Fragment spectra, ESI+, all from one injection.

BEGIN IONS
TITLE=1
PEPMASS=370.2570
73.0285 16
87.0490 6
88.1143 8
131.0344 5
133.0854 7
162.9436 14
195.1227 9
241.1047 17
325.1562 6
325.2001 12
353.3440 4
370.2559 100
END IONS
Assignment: Precursor loses C2H7N to 325.2001. Low-mass fragments fit 73.0285 C3H5O2+. No confident formula. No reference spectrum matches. Elutes at 5.3 min.

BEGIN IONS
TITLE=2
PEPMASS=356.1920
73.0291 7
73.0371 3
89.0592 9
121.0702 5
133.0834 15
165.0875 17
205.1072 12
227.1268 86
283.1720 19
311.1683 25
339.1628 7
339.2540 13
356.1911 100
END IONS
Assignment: Low-mass fragments fit 89.0592 C4H9O2+, 73.0291 C3H5O2+. No confident formula. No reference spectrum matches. Elutes at 5.4 min.

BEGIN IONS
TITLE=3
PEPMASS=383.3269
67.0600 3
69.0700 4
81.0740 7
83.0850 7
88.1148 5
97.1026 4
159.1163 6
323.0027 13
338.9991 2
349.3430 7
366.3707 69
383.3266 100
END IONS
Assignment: Low-mass fragments fit 159.1163 C12H15+, 83.0850 C6H11+, 69.0700 C5H9+. No confident formula. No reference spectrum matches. Elutes at 5.4 min.

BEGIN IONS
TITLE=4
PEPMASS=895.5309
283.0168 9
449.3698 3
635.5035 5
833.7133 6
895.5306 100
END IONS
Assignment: Probably PI 37:4, C46H81O13P, as [M+Na]+. This ion alone may not settle the call. Estimated probability 0.79. Elutes at 5.5 min.

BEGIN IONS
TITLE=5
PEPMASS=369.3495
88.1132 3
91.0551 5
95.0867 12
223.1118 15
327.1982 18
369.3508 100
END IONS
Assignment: Tentative composition C27H45+. Possibly formed in the source. Elutes at 5.9 min.

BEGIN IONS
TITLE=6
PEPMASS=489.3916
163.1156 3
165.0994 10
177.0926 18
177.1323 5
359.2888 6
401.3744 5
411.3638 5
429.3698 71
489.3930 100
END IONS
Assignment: Tentative composition C31H53O4+. A better scan would help confirm this. Elutes at 5.9 min.

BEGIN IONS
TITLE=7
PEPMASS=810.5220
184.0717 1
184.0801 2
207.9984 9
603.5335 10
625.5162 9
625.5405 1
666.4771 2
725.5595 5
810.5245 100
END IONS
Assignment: Probably PS 36:2, C42H78NO10P, as [M+Na]+. This ion alone may not settle the call. Estimated probability 0.87. Elutes at 5.9 min.
Peak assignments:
- 810.5245 C42H78NNaO10P+ (precursor)
- 207.9984 C3H8NNaO6P+

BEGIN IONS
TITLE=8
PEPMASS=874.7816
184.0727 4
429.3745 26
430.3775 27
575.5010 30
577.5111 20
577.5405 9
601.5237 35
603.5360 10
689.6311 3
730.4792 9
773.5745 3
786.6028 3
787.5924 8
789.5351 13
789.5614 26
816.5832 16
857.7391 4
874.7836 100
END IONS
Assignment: Ion formula C55H104NO6+; adduct and structure open. Elutes at 6.6 min.

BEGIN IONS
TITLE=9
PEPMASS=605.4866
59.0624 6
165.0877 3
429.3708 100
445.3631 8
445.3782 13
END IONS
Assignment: Tentative formulas, best first: C36H65N2O5+ (score 0.35, explains 88%). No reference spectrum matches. Elutes at 6.6 min.

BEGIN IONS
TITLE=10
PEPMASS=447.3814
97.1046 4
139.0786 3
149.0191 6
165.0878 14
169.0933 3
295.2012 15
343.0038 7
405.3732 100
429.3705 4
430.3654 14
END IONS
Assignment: Precursor loses C2H2O to 405.3732. Tentative formulas, best first: C29H51O3+ (score 0.55, explains 28%). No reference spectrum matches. Elutes at 6.7 min.

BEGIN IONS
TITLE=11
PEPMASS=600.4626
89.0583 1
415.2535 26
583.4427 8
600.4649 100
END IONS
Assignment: [M+NH4]+ of C30H62O10; probably Polidocanol, CCCCCCCCCCCCOCCOCCOCCOCCOCCOCCOCCOCCOCCO or a near isomer. Class: Organooxygen compounds. A better scan would help confirm this. Estimated probability 0.72. Elutes at 7.0 min.
Peak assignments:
- 600.4649 C30H66NO10+ (precursor)
- 583.4427 C30H63O10+ (loss of NH3)
- 415.2535 C18H39O10+
Possible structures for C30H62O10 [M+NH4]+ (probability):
- Polidocanol, CCCCCCCCCCCCOCCOCCOCCOCCOCCOCCOCCOCCOCCO 0.72
- something else 0.28

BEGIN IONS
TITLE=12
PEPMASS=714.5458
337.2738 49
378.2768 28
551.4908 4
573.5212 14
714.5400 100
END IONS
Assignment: Tentative composition C40H77NO7P+. Elutes at 7.0 min.
Peak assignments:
- 714.5400 C40H77NO7P+ (precursor)
- 378.2768 C19H41NO4P+
- 337.2738 C21H37O3+

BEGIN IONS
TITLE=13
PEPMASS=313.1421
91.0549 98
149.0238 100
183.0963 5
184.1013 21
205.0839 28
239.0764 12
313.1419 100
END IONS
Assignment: [M+H]+ of C19H20O4; probably Benzyl butyl phthalate, CCCCOC(=O)c1ccccc1C(=O)OCc1ccccc1 or a near isomer. Estimated probability 0.81. Elutes at 7.0 min.
Peak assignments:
- 313.1419 C19H21O4+ (precursor)
- 149.0238 C8H5O3+
- 91.0549 C7H7+
Possible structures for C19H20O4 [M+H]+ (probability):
- Benzyl butyl phthalate, CCCCOC(=O)c1ccccc1C(=O)OCc1ccccc1 0.45
- something else 0.55

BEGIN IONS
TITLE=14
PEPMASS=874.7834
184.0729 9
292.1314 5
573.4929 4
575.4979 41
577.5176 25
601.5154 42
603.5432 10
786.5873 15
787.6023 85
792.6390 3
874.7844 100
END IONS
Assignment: Tentative composition C55H104NO6+. This spectrum alone may not be enough to confirm it. Elutes at 7.1 min.

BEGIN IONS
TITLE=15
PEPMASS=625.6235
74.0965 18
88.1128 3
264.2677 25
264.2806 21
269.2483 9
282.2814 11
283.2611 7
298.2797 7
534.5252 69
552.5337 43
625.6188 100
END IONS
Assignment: Low-mass fragments fit 74.0965 C4H12N+. Tentative formulas, best first: C39H81N2O3+ (score 0.28, explains 60%). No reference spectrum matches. Elutes at 7.1 min.

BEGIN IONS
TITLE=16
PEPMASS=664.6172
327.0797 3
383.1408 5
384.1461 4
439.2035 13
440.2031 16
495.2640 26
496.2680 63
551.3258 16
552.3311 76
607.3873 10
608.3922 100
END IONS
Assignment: Tentative composition C42H82NO4+. Elutes at 7.6 min.

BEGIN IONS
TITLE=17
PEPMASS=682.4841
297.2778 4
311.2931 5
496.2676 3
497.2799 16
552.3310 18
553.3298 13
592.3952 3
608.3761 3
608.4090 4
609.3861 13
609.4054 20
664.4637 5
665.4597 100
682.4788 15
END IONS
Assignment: Tentative composition C42H67NO4P+. The selected precursor is its M+2 isotope peak. Estimated probability 0.83. Elutes at 7.7 min.

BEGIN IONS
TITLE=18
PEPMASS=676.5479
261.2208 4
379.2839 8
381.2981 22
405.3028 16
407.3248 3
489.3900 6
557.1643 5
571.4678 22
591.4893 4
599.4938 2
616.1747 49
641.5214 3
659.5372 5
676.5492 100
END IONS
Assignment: Ion formula C41H74NO6+; adduct and structure open. A better scan would help confirm this. Elutes at 7.8 min.

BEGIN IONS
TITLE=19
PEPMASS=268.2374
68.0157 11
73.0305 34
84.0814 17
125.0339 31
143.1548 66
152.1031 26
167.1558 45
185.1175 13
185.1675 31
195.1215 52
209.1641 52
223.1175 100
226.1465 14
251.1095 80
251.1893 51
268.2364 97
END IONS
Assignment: Precursor loses C3H9N to 209.1641. Low-mass fragments fit 143.1548 C8H19N2+, 84.0814 C5H10N+. No confident formula. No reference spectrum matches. Elutes at 7.8 min.

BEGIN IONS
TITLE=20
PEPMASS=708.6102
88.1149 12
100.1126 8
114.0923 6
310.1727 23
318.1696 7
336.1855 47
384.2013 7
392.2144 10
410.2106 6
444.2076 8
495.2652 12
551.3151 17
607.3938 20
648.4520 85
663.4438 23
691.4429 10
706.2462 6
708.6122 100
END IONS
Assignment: Low-mass fragments fit 114.0923 C6H12NO+, 100.1126 C6H14N+. No confident formula. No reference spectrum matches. Elutes at 8.0 min.

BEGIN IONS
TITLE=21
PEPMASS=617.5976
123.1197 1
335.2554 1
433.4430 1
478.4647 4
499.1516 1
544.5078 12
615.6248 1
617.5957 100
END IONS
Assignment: Tentative formulas, best first: C40H77N2O2+ (score 0.43, explains 64%). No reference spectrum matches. Elutes at 8.1 min.

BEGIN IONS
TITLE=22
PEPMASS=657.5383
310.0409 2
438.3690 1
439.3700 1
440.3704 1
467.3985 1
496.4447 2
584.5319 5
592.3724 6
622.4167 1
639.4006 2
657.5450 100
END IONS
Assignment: Tentative composition C40H74NaO5+. This ion alone may not settle the call. Elutes at 8.3 min.

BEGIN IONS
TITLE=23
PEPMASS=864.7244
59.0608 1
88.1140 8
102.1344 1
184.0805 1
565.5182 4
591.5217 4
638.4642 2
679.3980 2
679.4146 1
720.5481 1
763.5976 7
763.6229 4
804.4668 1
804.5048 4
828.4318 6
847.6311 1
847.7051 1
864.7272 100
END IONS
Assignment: Precursor loses NH3 to 847.7051. Low-mass fragments fit 59.0608 C2H7N2+. No confident formula. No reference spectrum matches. Elutes at 8.3 min.

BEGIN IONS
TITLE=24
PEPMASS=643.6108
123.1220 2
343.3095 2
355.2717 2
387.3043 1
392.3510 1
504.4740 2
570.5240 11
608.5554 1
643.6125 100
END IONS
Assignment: Tentative formulas, best first: C42H79N2O2+ (score 0.63, explains 47%). Assuming C42H79N2O2+: peaks explained: 570.5240 C38H68NO2+, 392.3510 C25H46NO2+, 343.3095 C23H39N2+. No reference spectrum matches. Elutes at 8.3 min.

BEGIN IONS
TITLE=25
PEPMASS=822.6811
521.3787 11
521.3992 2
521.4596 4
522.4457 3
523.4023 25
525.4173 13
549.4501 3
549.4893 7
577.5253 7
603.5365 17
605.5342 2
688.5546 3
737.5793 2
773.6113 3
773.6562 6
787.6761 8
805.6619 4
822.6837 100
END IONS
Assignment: Tentative composition C49H92NO8+. A better scan would help confirm this. Estimated probability 0.90. Elutes at 8.7 min.
Peak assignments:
- 822.6837 C49H92NO8+ (precursor)
- 773.6562 C48H87NO6+•
- 605.5342 C35H73O7+
- 603.5365 C39H71O4+
- 549.4893 C35H65O4+
- 549.4501 C34H61O5+
- 525.4173 C31H57O6+
- 523.4023 C31H55O6+
- 521.4596 C33H61O4+

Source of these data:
Study design: Study of how chronic exercise training and an acute exercise session affect metabolic risk factors and adipose tissue in overweight adults. Adipose tissue was sampled before and one hour after a 1 h exercise session. Pooled plasma, lipid standards and experiment pools serve as controls.
Run details: method: QTOF positive mode; run type: pooled QC
Data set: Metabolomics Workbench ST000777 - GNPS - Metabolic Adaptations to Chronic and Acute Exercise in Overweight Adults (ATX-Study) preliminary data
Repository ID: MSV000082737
